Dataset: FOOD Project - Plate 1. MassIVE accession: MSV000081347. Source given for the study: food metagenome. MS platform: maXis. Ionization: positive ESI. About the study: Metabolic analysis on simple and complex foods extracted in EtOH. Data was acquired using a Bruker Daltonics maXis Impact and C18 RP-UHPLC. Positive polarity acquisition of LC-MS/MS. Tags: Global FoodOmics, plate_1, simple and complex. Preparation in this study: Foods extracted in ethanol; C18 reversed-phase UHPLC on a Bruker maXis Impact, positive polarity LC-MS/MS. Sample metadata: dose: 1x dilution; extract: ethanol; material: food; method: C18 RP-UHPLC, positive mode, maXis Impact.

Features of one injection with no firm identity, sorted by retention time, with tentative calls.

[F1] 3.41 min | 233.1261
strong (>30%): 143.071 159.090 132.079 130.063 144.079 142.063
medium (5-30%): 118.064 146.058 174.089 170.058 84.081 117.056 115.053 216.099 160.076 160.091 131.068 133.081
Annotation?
Ion formula probably C11H18N2NaO2+. Another ion of the same compound would help confirm this.
Assigned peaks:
216.099 = C11H15NNaO2+ (NH3 lost)
174.089 = C9H13NNaO+ (C2H5NO lost)
160.076 = C10H10NO+ (CH8NNaO lost)
159.090 = C8H12N2Na+ (C3H6O2 lost)
146.058 = C7H9NNaO+ (C4H9NO lost)
144.079 = C8H11NNa+ (C3H7NO2 lost)
143.071 = C8H10NNa+•
142.063 = C8H9NNa+ (C3H9NO2 lost)
132.079 = C7H11NNa+
130.063 = C7H9NNa+
118.064 = C6H9NNa+
84.081 = C5H10N+

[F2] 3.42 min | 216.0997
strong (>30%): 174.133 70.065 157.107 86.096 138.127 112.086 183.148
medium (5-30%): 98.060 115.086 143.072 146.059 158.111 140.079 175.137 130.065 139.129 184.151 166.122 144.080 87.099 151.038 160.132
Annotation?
Ion formula probably C11H15NNaO2+. A better scan would help confirm this. Some main peaks are unassigned, so the spectrum may be mixed.

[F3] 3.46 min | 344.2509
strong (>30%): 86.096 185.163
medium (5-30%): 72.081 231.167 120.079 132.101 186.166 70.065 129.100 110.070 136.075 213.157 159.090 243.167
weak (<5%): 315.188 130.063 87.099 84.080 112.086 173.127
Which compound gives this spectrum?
Low-mass fragments fit 72.081 C4H10N+, 70.065 C4H8N+. No formula scored well. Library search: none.

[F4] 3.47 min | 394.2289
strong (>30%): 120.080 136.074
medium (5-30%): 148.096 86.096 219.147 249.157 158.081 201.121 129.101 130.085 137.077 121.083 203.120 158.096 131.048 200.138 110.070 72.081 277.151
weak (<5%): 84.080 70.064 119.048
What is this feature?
Low-mass fragments fit 158.096 C11H12N+, 72.081 C4H10N+. No formula scored well. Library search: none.

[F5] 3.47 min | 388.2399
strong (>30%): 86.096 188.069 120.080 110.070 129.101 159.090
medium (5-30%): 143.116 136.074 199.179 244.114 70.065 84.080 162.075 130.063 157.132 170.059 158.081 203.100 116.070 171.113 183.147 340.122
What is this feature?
Low-mass fragments fit 158.081 C7H12NO3+, 70.065 C4H8N+. Often a marker: 70.065 (proline immonium); isomers are possible. No formula scored well. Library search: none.

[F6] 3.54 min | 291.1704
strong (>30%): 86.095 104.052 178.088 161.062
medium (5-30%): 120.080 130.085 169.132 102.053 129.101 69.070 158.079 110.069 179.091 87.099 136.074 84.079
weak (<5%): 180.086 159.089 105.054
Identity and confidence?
Ion formula probably C16H23N2O3+.

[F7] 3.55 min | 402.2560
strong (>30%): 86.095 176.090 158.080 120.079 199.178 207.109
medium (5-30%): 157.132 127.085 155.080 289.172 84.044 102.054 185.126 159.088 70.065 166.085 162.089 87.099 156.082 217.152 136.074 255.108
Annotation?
Low-mass fragments fit 84.044 C4H6NO+, 70.065 C4H8N+. No formula scored well. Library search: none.

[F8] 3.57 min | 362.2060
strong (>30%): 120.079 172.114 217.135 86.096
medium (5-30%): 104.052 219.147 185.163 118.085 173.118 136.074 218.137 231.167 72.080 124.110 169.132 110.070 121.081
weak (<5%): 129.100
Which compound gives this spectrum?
Ion formula probably C17H29N3NaO4+.
Assigned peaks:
219.147 = C11H20N2NaO+
217.135 = C13H17N2O+
169.132 = C7H18N2NaO+
136.074 = C6H11NNaO+
124.110 = C6H15NNa+
72.080 = C4H10N+

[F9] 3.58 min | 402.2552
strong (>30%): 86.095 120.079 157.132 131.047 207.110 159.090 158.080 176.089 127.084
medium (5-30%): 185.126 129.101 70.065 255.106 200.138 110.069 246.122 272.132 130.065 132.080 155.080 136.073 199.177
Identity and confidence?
Low-mass fragments fit 70.065 C4H8N+. Often a marker: 70.065 (proline immonium); isomers are possible. No formula scored well. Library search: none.

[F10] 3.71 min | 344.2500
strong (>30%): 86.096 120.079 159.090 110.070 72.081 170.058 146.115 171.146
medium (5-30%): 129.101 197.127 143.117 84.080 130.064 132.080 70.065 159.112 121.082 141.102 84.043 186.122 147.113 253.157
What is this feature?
Low-mass fragments fit 72.081 C4H10N+, 70.065 C4H8N+. Often a marker: 70.065 (proline immonium); isomers are possible. No formula scored well. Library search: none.

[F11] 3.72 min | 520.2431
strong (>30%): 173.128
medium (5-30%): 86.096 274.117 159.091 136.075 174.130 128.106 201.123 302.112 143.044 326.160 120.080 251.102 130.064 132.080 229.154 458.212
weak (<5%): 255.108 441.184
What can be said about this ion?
Ion C24H34N5O8+, likely [M+H]+ of C24H33N5O8; structure open. Class: Polypeptides.
Assigned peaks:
326.160 = C16H24NO6+
274.117 = C11H18N2O6+•
255.108 = C9H19O8+
136.075 = C6H8N4+•
132.080 = C9H10N+
86.096 = C5H12N+

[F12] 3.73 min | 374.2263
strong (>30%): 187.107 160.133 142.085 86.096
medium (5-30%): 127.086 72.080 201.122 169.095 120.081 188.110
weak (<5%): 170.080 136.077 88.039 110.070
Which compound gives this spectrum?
Low-mass fragments fit 86.096 C5H12N+, 72.080 C4H10N+. Often a marker: 86.096 (leucine or isoleucine immonium); isomers are possible. No formula scored well. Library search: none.

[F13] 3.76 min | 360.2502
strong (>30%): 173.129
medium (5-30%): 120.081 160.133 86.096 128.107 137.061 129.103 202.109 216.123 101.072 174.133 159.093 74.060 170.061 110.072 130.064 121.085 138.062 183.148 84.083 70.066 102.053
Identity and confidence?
Ion formula probably C17H34N3O5+.
Assigned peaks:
216.123 = C10H18NO4+
173.129 = C8H17N2O2+
170.061 = C11H8NO+
160.133 = C8H18NO2+
159.093 = C10H11N2+
137.061 = C8H9O2+
128.107 = C7H14NO+
110.072 = C5H8N3+
101.072 = C4H9N2O+
86.096 = C5H12N+
74.060 = C3H8NO+
70.066 = C4H8N+

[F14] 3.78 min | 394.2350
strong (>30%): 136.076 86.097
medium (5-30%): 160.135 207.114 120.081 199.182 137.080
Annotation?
Ion C20H32N3O5+, likely [M+H]+ of C20H31N3O5; structure open.
Chance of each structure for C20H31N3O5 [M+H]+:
Leu-Tyr-Val, CC(C)CC(N)C(=O)NC(Cc1ccc(O)cc1)C(=O)NC(C(=O)O)C(C)C 0.06
Tyr-Ile-Val, CCC(C)C(NC(=O)C(N)Cc1ccc(O)cc1)C(=O)NC(C(=O)O)C(C)C 0.04
something else 0.90
Assigned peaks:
207.114 = C11H15N2O2+
199.182 = C11H23N2O+
160.135 = C8H18NO2+
136.076 = C8H10NO+
86.097 = C5H12N+

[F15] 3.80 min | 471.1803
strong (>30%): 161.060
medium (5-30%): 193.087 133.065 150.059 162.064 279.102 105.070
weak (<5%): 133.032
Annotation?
Low-mass fragments fit 105.070 C8H9+. Candidate ion formulas, none certain: C21H31N2O8S+ (98% of fragment height). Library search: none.

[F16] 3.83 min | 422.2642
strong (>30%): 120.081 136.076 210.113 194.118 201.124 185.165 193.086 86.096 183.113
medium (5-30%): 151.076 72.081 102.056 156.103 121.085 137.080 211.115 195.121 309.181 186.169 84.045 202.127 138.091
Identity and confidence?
Low-mass fragments fit 156.103 C8H14NO2+, 136.076 C8H10NO+, 102.056 C4H8NO2+, 86.096 C5H12N+, 84.045 C4H6NO+, 72.081 C4H10N+. Often a marker: 136.076 (tyrosine immonium), 86.096 (leucine or isoleucine immonium); isomers are possible. No formula scored well. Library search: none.

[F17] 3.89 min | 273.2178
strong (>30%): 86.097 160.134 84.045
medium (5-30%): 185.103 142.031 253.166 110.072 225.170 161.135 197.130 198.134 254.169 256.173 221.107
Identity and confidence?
Ion C14H29N2O3+, likely [M+H]+ of C14H28N2O3; structure open. Class: Carboxylic acids and derivatives. A better scan would help confirm this.
Assigned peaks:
160.134 = C8H18NO2+
86.097 = C5H12N+
84.045 = C4H6NO+

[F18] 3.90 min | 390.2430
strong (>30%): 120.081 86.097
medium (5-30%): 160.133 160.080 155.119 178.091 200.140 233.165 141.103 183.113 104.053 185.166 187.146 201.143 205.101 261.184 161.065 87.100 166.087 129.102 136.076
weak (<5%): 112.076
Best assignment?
Low-mass fragments fit 141.103 C7H13N2O+, 86.097 C5H12N+. Often a marker: 86.097 (leucine or isoleucine immonium); isomers are possible. Candidate ion formulas, none certain: C18H36N3O4S+ (79% of fragment height). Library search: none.

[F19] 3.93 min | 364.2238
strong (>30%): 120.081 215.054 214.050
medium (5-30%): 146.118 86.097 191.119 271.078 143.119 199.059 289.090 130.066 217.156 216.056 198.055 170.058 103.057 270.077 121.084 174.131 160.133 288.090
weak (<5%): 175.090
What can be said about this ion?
Ion C19H30N3O4+, likely [M+H]+ of C19H29N3O4; structure open.
Chance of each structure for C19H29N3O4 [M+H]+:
Phe-Val-Val, CC(C)C(NC(=O)C(NC(=O)C(N)Cc1ccccc1)C(C)C)C(=O)O 0.06
CCC(C)C(NC(=O)C(C)NC(=O)C(N)Cc1ccccc1)C(=O)OC (in silico) 0.05
something else 0.89
Assigned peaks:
217.156 = C10H21N2O3+
199.059 = C7H9N3O4+•
198.055 = C12H8NO2+
191.119 = C11H15N2O+
160.133 = C8H18NO2+
146.118 = C7H16NO2+
143.119 = C7H15N2O+
130.066 = C9H8N+
86.097 = C5H12N+

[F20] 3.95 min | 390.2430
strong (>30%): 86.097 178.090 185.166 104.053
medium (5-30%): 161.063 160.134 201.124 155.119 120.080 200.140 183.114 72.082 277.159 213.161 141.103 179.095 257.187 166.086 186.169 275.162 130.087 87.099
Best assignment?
Ion formula probably C18H36N3O4S+.
Assigned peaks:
277.159 = C12H25N2O3S+
257.187 = C13H25N2O3+
213.161 = C11H21N2O2+
201.124 = C9H17N2O3+
200.140 = C9H18N3O2+
185.166 = C10H21N2O+
183.114 = C9H15N2O2+
178.090 = C7H16NO2S+
166.086 = C9H12NO2+
161.063 = C7H13O2S+
160.134 = C8H18NO2+
155.119 = C8H15N2O+
141.103 = C7H13N2O+
130.087 = C6H12NO2+
104.053 = C4H10NS+
86.097 = C5H12N+
72.082 = C4H10N+

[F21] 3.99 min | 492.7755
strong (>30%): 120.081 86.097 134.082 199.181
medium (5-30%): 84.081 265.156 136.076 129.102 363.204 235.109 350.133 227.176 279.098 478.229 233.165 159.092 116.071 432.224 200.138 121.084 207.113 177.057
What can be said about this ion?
Low-mass fragments fit 159.092 C10H11N2+, 136.076 C8H10NO+, 134.082 C5H12NO3+, 116.071 C5H10NO2+, 86.097 C5H12N+, 84.081 C5H10N+. Often a marker: 136.076 (tyrosine immonium), 86.097 (leucine or isoleucine immonium), 84.081 (lysine or pipecolate immonium); isomers are possible. No formula scored well. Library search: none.

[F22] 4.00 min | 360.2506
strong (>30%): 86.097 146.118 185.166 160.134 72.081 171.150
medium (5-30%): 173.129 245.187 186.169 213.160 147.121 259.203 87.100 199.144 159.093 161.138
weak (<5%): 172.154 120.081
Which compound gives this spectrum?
Ion C17H34N3O5+, likely [M+H]+ of C17H33N3O5; structure open. A better scan would help confirm this.
Assigned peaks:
259.203 = C13H27N2O3+
245.187 = C12H25N2O3+
213.160 = C11H21N2O2+
199.144 = C10H19N2O2+
185.166 = C10H21N2O+
173.129 = C8H17N2O2+
171.150 = C9H19N2O+
160.134 = C8H18NO2+
159.093 = C10H11N2+
146.118 = C7H16NO2+
86.097 = C5H12N+
72.081 = C4H10N+
